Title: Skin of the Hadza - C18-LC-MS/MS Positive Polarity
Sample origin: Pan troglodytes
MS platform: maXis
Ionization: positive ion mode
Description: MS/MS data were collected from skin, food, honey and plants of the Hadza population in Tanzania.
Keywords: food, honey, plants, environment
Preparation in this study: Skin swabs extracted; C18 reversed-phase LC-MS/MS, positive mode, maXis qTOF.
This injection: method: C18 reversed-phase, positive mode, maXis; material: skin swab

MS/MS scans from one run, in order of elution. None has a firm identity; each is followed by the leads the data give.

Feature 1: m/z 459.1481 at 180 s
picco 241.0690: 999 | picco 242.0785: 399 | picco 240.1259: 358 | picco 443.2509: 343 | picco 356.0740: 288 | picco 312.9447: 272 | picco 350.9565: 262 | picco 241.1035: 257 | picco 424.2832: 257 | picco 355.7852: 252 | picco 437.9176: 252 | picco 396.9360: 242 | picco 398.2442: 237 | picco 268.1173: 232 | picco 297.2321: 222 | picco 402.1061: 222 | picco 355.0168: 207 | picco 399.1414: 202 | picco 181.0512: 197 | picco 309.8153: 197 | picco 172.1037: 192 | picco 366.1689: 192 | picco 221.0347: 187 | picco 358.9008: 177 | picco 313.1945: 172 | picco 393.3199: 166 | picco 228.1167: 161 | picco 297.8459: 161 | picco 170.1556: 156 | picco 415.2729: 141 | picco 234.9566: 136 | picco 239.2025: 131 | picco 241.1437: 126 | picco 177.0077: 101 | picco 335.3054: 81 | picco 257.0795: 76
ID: Best ion formula, uncertain: C18H28NaO12+. This ion alone may not settle the call. Much of the strong signal is not assigned to this ion.

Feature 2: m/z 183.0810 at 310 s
picco 183.0820: 999 "precursor" | picco 105.0330: 428 "C7H5O+ (loss of C6H6)" | picco 159.9718: 76 | picco 141.9564: 65 | picco 97.9678: 56 | picco 179.0102: 36 | picco 181.0376: 35 | picco 158.9831: 32 | picco 160.9808: 30 | picco 99.9687: 29 | picco 169.0834: 29 | picco 125.0331: 28 | picco 117.9812: 28 | picco 151.9922: 25 | picco 177.9800: 25 | picco 101.9477: 24 | picco 177.9160: 24 | picco 166.0491: 23 | picco 104.8638: 21 | picco 156.1331: 21 | picco 106.0336: 21 | picco 145.0317: 21 | picco 115.0476: 20 | picco 125.9820: 20 | picco 164.9926: 20 | picco 125.0598: 18 | picco 180.0252: 17 | picco 128.9855: 17 | picco 172.0982: 14
ID: Tentatively Benzophenone, O=C(c1ccccc1)c1ccccc1 (C13H10O, [M+H]+).
Ranked candidates for C13H10O [M+H]+: Benzophenone, O=C(c1ccccc1)c1ccccc1 0.56 | Atractylodin, CC=CC#CC#CC=Cc1ccco1 0.04 | something else 0.40

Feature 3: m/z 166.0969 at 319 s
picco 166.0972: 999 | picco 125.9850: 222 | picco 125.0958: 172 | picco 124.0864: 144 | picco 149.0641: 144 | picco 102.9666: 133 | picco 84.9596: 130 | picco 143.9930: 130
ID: Best ion formula, uncertain: C8H12N3O+. A better scan would help confirm this.

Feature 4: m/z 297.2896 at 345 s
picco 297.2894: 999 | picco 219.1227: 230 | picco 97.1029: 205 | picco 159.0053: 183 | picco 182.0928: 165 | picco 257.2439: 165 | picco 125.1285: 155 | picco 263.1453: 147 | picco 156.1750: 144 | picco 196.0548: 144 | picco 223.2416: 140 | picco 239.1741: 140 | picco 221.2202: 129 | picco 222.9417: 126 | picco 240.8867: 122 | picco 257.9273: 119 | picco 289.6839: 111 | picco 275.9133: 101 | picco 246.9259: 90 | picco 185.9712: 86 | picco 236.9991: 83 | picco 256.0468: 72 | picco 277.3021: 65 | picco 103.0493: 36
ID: Best ion formula, uncertain: C18H37N2O+. A better scan would help confirm this.

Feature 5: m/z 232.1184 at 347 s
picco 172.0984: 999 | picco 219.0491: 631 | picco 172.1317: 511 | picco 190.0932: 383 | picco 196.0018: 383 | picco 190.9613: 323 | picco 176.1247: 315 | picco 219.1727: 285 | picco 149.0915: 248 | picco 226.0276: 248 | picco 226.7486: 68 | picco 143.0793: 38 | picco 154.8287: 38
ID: Mass differences fit C2H4O2 to 172.0984.

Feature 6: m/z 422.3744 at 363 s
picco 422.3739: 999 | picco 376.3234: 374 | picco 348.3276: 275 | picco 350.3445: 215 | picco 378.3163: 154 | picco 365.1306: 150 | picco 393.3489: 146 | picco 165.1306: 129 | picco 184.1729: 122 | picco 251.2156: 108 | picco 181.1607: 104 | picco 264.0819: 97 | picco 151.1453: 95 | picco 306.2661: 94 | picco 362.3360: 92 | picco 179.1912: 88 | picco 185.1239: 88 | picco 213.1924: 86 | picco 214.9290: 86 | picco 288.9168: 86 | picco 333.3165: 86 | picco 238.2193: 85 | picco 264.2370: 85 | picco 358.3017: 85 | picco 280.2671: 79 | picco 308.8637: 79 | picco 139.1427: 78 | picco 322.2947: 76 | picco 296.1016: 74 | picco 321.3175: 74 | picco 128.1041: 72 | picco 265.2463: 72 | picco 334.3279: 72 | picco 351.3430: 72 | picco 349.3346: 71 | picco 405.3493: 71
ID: Mass differences fit NH3 to 405.3493. Ranked ion formulas (unconfirmed): C25H48N3O2+ 0.60. If right, neutral C25H47N3O2, [M+H]+. Assuming C25H48N3O2+: fragments: 405.3493 C25H45N2O2+, 393.3489 C24H45N2O2+, 376.3234 C24H42NO2+, 350.3445 C23H44NO+, 348.3276 C23H42NO+, 333.3165 C23H41O+, 321.3175 C22H41O+, 238.2193 C15H28NO+, 181.1607 C12H21O+.

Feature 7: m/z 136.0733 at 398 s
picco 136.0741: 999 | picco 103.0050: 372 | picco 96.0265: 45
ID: Best ion formula, uncertain: C6H11NNaO+. A better scan would help confirm this.

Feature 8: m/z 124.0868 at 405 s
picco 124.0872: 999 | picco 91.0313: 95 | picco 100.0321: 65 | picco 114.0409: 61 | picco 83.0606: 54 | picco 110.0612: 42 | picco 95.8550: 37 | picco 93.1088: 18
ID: Best ion formula, uncertain: C6H10N3+. A better scan would help confirm this.

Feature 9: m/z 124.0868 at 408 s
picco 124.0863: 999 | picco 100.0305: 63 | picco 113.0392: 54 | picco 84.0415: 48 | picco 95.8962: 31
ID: Best ion formula, uncertain: C6H10N3+. A better scan would help confirm this.

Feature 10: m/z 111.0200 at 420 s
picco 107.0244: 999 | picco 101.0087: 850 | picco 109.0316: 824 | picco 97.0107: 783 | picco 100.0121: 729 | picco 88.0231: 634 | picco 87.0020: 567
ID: Best ion formula, uncertain: C2H8O3P+. A better scan would help confirm this. Much of the strong signal is not assigned to this ion.

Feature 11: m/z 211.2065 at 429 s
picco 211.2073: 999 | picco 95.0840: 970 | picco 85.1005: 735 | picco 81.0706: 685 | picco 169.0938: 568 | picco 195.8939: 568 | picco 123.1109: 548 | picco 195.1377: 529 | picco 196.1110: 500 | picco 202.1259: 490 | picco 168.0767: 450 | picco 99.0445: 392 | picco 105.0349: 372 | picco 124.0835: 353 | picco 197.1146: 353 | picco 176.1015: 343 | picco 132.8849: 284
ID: Best ion formula, uncertain: C14H27O+. A better scan would help confirm this. Much of the strong signal is not assigned to this ion.

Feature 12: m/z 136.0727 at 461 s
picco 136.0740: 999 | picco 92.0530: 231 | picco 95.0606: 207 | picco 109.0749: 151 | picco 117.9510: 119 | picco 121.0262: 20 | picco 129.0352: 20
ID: Best ion formula, uncertain: C6H11NNaO+. This ion alone may not settle the call.

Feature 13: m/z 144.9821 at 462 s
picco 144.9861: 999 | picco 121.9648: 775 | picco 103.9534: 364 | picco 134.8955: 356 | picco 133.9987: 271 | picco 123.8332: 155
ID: Likely iron adduct ion: FeC3H7NO2+. A better scan would help confirm this.

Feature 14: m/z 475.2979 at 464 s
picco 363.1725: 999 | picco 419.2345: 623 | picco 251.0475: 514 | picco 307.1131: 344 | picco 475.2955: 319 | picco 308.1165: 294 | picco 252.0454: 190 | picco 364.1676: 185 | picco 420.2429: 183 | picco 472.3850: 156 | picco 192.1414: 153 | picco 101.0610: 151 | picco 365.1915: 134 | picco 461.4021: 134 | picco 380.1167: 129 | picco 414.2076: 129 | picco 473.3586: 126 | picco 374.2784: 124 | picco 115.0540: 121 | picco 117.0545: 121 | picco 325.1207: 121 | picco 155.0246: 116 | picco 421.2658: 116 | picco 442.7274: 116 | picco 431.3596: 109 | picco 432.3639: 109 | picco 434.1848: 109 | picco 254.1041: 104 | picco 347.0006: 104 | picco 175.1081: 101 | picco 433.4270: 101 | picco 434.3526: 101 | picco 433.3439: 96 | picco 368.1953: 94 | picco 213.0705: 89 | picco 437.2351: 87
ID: Best ion formula, uncertain: C28H44O4P+. A better scan would help confirm this.

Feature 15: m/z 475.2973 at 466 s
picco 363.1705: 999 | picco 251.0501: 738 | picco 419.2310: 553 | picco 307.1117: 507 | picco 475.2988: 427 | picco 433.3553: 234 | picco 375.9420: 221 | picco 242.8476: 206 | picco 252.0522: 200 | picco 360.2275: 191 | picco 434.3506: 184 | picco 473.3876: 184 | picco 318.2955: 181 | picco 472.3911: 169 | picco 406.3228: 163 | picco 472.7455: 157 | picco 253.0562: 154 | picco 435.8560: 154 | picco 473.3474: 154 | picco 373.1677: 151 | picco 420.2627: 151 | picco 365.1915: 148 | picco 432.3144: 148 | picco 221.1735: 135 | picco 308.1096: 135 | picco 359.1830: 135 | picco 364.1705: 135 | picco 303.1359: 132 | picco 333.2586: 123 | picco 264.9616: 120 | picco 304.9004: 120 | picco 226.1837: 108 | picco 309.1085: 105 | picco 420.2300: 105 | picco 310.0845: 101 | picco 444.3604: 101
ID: Best ion formula, uncertain: C28H44O4P+. A better scan would help confirm this.

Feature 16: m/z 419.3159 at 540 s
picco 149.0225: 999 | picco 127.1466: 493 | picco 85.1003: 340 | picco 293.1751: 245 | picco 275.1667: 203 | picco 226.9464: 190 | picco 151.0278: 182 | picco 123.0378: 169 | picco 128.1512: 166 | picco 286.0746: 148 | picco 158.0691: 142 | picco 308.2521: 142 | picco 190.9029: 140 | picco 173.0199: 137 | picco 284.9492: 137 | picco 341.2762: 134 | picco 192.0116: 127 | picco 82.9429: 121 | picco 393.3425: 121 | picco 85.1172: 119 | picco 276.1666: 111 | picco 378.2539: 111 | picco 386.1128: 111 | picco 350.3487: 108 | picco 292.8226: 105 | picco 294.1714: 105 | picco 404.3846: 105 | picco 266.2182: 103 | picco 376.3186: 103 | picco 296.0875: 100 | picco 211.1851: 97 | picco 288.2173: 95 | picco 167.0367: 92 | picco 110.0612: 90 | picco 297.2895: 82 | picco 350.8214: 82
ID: Likely formula C26H42O4 ([M+H]+, ion C26H43O4+). Much of the strong signal is not assigned to this ion.

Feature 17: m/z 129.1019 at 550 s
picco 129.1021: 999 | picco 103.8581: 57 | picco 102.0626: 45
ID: The ion is C6H13N2O+. A better scan would help confirm this.
